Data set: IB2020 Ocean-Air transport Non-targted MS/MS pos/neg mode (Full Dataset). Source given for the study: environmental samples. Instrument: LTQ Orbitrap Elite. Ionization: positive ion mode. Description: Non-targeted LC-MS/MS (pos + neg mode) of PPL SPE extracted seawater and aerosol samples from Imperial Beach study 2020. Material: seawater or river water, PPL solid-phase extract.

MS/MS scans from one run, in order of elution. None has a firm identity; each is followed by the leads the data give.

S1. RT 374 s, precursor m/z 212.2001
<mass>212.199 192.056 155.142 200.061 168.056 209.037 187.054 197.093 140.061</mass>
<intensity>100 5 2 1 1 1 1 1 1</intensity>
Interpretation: Best ion formula, uncertain: C13H26NO+. May be an in-source fragment.

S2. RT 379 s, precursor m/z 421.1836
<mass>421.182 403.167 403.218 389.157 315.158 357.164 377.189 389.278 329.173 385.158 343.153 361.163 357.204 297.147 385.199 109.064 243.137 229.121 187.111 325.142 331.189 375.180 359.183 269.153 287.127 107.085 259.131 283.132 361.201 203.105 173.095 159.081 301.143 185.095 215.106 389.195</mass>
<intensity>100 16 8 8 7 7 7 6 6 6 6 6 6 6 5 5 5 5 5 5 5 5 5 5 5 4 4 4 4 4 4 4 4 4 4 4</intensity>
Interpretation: Best ion formula, uncertain: C22H29O8+.

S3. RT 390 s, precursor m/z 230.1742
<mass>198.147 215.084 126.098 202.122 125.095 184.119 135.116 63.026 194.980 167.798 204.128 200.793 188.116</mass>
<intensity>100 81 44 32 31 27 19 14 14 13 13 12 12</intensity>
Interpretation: Ion formula C12H24NO3+; adduct and structure open.

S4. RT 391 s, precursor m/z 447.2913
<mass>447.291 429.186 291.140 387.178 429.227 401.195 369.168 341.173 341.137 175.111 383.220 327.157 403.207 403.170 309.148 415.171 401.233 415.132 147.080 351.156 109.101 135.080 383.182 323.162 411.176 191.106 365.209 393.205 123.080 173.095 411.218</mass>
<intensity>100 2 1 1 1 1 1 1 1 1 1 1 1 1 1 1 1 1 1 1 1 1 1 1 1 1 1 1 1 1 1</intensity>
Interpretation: Ion formula C21H44NaO8+; adduct and structure open. Another ion of the same compound would help confirm this.

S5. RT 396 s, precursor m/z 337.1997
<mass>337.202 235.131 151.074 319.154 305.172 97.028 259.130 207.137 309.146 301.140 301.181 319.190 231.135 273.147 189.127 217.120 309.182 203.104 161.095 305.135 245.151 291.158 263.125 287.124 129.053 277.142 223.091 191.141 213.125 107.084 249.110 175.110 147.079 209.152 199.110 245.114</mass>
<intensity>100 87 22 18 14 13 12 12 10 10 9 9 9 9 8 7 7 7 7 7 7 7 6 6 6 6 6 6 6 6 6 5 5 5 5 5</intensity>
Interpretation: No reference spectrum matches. Tentative formulas, best first: C19H29O5+ (score 0.89, explains 56%). If right, neutral C19H28O5, [M+H]+. Neutral losses: CH4O to 305.172. By mass alone: 147.079 C10H11O+, 107.084 C8H11+, 97.028 C5H5O2+.

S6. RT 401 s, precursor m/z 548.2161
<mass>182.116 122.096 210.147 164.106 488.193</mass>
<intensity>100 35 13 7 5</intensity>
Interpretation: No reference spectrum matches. Tentative formulas, best first: C20H38NO16+ (score 0.55, explains 77%); C24H40NO9P2+ (score 0.21, explains 80%); C33H30N3O5+ (score 0.16, explains 77%). By mass alone: 164.106 C10H14NO+, 122.096 C8H12N+.

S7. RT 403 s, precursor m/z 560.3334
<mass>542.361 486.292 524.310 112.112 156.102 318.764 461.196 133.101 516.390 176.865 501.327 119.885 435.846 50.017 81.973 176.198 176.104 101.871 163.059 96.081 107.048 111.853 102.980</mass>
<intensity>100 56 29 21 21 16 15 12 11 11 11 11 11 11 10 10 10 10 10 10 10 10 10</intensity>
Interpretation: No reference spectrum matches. No formula scored well. Neutral losses: 2 H2O to 524.310. By mass alone: 112.112 C7H14N+, 107.048 C7H7O+.

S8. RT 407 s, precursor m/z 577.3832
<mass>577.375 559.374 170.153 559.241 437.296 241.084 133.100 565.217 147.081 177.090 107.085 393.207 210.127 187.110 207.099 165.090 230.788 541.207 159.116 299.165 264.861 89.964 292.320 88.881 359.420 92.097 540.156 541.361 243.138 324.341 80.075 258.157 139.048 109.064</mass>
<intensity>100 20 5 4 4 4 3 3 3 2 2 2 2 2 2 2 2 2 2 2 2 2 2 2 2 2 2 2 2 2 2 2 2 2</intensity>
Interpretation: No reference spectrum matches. No formula scored well. Neutral losses: 2 H2O to 541.361. By mass alone: 170.153 C10H20NO+, 133.100 C10H13+, 107.085 C8H11+.

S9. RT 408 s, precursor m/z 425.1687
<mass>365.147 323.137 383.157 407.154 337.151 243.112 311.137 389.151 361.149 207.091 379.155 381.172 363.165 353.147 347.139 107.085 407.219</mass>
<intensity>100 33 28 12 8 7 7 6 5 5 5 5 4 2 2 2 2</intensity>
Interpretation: Ion C23H25N2O6+, likely [M+H]+ of C23H24N2O6; structure open. This scan alone may not settle the call. (p = 0.75)

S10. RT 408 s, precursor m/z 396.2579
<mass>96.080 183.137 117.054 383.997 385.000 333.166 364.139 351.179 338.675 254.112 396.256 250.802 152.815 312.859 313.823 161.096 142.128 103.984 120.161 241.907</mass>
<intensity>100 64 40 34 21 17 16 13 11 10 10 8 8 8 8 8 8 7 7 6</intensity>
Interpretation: Ion formula C18H38NO8+; adduct and structure open. This scan alone may not settle the call. (p = 0.95)

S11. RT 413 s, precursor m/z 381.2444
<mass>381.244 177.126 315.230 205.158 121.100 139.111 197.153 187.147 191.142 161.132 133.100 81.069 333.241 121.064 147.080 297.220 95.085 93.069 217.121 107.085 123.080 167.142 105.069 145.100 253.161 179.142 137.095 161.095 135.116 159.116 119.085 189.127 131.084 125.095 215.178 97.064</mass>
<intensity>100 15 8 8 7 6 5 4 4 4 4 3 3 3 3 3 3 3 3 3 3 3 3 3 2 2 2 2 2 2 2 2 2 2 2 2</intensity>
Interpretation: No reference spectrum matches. Tentative formulas, best first: C22H37O3S+ (score 0.75, explains 100%). By mass alone: 161.132 C12H17+, 139.111 C9H15O+, 121.100 C9H13+.

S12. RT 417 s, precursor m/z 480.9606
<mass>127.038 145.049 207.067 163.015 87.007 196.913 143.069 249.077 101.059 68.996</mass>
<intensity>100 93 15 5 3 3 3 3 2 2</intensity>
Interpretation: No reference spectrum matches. No formula scored well. By mass alone: 145.049 C6H9O4+, 127.038 C6H7O3+.

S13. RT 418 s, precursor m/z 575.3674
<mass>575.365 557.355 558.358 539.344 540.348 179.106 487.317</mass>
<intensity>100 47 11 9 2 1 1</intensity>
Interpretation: Best ion formula, uncertain: C32H51N2O7+. (p = 0.63)

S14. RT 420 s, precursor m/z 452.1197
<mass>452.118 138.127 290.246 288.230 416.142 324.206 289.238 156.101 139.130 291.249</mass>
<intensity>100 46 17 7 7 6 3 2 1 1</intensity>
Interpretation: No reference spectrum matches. No formula scored well. Neutral losses: HCl to 416.142. By mass alone: 138.127 C9H16N+.

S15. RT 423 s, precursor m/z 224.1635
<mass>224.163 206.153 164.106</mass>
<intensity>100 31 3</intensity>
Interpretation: Ion C13H22NO2+, likely [M+H]+ of C13H21NO2; structure open. (p = 0.87)

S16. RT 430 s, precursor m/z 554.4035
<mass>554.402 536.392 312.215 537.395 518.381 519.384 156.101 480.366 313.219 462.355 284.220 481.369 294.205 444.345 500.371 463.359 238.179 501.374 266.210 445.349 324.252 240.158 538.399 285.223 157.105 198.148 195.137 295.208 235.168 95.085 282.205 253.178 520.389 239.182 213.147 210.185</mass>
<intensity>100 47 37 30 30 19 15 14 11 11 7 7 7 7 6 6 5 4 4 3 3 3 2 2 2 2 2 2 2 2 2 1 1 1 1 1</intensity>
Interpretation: Ion C31H56NO7+, likely [M+H]+ of C31H55NO7; structure open. (p = 0.75)
